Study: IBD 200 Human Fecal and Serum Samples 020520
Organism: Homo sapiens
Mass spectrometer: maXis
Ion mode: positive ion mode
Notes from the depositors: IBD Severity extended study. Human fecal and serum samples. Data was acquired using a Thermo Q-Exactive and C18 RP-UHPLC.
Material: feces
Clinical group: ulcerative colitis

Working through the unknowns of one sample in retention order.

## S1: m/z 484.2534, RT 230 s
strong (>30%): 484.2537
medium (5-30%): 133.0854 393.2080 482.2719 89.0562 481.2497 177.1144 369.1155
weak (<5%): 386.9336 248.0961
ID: Best ion formula, uncertain: C24H38NO9+. The call may need more than this one scan. Confidence 0.50.
Peak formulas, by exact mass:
- 133.0854 C6H13O3+
- 369.1155 C17H21O9+
- 393.2080 C18H33O9+ loss of C6H5N
- 484.2537 precursor

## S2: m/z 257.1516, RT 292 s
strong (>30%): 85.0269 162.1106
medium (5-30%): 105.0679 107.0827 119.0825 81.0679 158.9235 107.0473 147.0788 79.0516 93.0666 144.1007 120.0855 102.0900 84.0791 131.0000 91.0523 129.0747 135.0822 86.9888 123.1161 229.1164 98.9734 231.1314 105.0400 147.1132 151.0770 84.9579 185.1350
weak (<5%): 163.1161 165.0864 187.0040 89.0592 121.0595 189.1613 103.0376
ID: Low-mass fragments fit 123.1161 C9H15+, 84.0791 C5H10N+.

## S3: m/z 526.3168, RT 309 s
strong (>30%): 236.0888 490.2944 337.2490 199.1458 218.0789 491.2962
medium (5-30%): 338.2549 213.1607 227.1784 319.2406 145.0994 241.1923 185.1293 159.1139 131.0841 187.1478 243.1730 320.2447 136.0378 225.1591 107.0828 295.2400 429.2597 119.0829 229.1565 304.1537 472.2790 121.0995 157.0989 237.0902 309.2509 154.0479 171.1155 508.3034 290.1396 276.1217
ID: Best ion formula, uncertain: C31H44NO6+. Confidence 0.80.
Peak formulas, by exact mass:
- 107.0828 C8H11+
- 119.0829 C9H11+
- 121.0995 C9H13+
- 131.0841 C10H11+
- 136.0378 C7H6NO2+
- 145.0994 C11H13+
- 154.0479 C7H8NO3+
- 157.0989 C12H13+
- 159.1139 C12H15+
- 171.1155 C13H15+
- 185.1293 C14H17+
- 187.1478 C14H19+
- 199.1458 C15H19+
- 213.1607 C16H21+
- 218.0789 C12H12NO3+
- 225.1591 C17H21+
- 227.1784 C17H23+
- 229.1565 C16H21O+
- 236.0888 C12H14NO4+
- 241.1923 C18H25+
- 243.1730 C17H23O+
- 276.1217 C15H18NO4+
- 295.2400 C22H31+
- 304.1537 C17H22NO4+
- 309.2509 C23H33+
- 337.2490 C24H33O+
- 429.2597 C26H37O5+ loss of C5H7NO
- 472.2790 C31H38NO3+ loss of 3 H2O
- 490.2944 C31H40NO4+ loss of 2 H2O
- 508.3034 C31H42NO5+ loss of H2O

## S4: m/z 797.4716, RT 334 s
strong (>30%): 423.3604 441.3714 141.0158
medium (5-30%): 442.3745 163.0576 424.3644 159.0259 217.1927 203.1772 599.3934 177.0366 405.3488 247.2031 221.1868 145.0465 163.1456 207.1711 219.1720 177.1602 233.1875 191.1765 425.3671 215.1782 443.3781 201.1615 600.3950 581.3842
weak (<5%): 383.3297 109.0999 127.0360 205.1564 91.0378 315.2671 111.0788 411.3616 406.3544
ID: [M+H]+ of C42H68O14; a weak lead is Soyasaponin III, CC1(C)CC(O)C2(C)CCC3(C)C(=CCC4C5(C)CCC(OC6OC(C(=O)O)C(O)C(O)C6OC6OC(CO)C(O)C(O)C6O)C(C)(CO)C5CCC43C)C2C1 or something close to it. Class: Prenol lipids. Confidence 0.69.
Peak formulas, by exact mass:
- 91.0378 C3H7O3+
- 109.0999 C8H13+
- 111.0788 C7H11O+
- 127.0360 C6H7O3+
- 141.0158 C6H5O4+
- 145.0465 C6H9O4+
- 159.0259 C6H7O5+
- 163.0576 C6H11O5+
- 163.1456 C12H19+
- 177.0366 C6H9O6+
- 177.1602 C13H21+
- 191.1765 C14H23+
- 201.1615 C15H21+
- 203.1772 C15H23+
- 205.1564 C14H21O+
- 207.1711 C14H23O+
- 215.1782 C16H23+
- 217.1927 C16H25+
- 219.1720 C15H23O+
- 221.1868 C15H25O+
- 233.1875 C16H25O+
- 247.2031 C17H27O+
- 315.2671 C22H35O+
- 383.3297 C27H43O+
- 411.3616 C29H47O+
- 423.3604 C30H47O+
- 441.3714 C30H49O2+
- 581.3842 C29H57O11+
Structure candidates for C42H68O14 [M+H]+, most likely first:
- Soyasaponin III, CC1(C)CC(O)C2(C)CCC3(C)C(=CCC4C5(C)CCC(OC6OC(C(=O)O)C(O)C(O)C6OC6OC(CO)C(O)C(O)C6O)C(C)(CO)C5CCC43C)C2C1 0.69
- CC1(C)CC2C3=CCC4C5(C)CCC(OC6OC(C(=O)O)C(O)C(O)C6OC6OC(CO)C(O)C(O)C6O)C(C)(CO)C5CCC4(C)C3(C)CCC2(C)CC1O 0.07
- not listed 0.24

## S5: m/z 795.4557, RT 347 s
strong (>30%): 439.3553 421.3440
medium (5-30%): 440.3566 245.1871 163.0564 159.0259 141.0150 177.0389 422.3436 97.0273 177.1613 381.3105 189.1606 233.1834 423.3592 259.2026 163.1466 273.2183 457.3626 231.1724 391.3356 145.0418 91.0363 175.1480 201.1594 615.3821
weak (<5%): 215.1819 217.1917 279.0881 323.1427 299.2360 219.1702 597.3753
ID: [M+H]+ of C42H66O14; probably CC1(C)CC(=O)C2(C)CCC3(C)C(=CCC4C5(C)CCC(OC6OC(C(=O)O)C(O)C(O)C6OC6OC(CO)C(O)C(O)C6O)C(C)(CO)C5CCC43C)C2C1 or a near isomer. Confidence 0.84.
Peak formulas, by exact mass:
- 91.0363 C3H7O3+
- 97.0273 C5H5O2+
- 141.0150 C6H5O4+
- 159.0259 C6H7O5+
- 163.0564 C6H11O5+
- 163.1466 C12H19+
- 175.1480 C13H19+
- 177.0389 C6H9O6+
- 177.1613 C13H21+
- 189.1606 C14H21+
- 201.1594 C15H21+
- 217.1917 C16H25+
- 219.1702 C15H23O+
- 231.1724 C16H23O+
- 245.1871 C17H25O+
- 259.2026 C18H27O+
- 273.2183 C19H29O+
- 299.2360 C21H31O+
- 381.3105 C27H41O+
- 423.3592 C30H47O+
- 439.3553 C30H47O2+
- 457.3626 C30H49O3+
- 615.3821 C36H55O8+

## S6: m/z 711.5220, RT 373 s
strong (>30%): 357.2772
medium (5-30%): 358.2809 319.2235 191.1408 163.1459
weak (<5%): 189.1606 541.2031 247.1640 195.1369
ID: Ranked ion formulas (unconfirmed): C37H75O12+ 0.18.

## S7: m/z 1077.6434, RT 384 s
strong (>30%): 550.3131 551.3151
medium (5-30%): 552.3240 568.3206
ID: Best ion formula, uncertain: C62H90N2NaO12+. Some main peaks are unassigned, so the spectrum may be mixed.

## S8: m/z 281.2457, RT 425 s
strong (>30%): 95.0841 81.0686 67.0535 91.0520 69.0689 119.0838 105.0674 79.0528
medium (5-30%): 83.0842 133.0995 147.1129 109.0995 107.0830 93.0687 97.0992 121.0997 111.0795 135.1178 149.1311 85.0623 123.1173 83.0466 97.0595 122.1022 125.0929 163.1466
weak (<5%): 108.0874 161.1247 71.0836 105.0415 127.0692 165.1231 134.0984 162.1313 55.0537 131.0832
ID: Best ion formula, uncertain: C18H33O2+. Class: Fatty Acyls. This scan alone may not settle the call. Confidence 0.90.
Peak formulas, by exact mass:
- 55.0537 C4H7+
- 67.0535 C5H7+
- 69.0689 C5H9+
- 71.0836 C5H11+
- 79.0528 C6H7+
- 81.0686 C6H9+
- 83.0466 C5H7O+
- 83.0842 C6H11+
- 85.0623 C5H9O+
- 91.0520 C7H7+
- 93.0687 C7H9+
- 95.0841 C7H11+
- 97.0992 C7H13+
- 105.0674 C8H9+
- 107.0830 C8H11+
- 109.0995 C8H13+
- 111.0795 C7H11O+
- 119.0838 C9H11+
- 121.0997 C9H13+
- 125.0929 C8H13O+
- 131.0832 C10H11+
- 133.0995 C10H13+
- 149.1311 C11H17+
- 163.1466 C12H19+

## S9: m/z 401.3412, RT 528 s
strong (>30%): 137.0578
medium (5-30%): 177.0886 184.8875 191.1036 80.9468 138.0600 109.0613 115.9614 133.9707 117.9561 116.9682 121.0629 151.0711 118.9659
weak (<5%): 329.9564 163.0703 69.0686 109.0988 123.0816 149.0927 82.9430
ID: Ion C27H45O2+, likely [M+H]+ of C27H44O2; structure open. Confidence 0.77.
Peak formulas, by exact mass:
- 69.0686 C5H9+
- 109.0988 C8H13+
- 121.0629 C8H9O+
- 137.0578 C8H9O2+
- 149.0927 C10H13O+
- 177.0886 C11H13O2+
- 191.1036 C12H15O2+
Structure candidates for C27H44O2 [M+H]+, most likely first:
- CC(C)=CCCC(C)CCCC(C)CCCC1(C)CCc2cc(O)cc(C)c2O1 0.16
- CC(=CCCC1(C)CCc2cc(O)cc(C)c2O1)CCCC(C)CCCC(C)C 0.06
- CC(=CCCC(C)CCCC1(C)CCc2cc(O)cc(C)c2O1)CCCC(C)C 0.05
- not listed 0.73

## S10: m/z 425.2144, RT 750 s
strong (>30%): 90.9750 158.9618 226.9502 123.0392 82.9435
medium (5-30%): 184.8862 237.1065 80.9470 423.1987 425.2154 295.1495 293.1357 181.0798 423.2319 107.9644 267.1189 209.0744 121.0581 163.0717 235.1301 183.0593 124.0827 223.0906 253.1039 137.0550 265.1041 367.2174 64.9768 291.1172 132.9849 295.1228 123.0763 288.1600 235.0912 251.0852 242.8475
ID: Best ion formula, uncertain: C20H34NaO8+. The call may need more than this one scan. Some main peaks are unassigned, so the spectrum may be mixed.
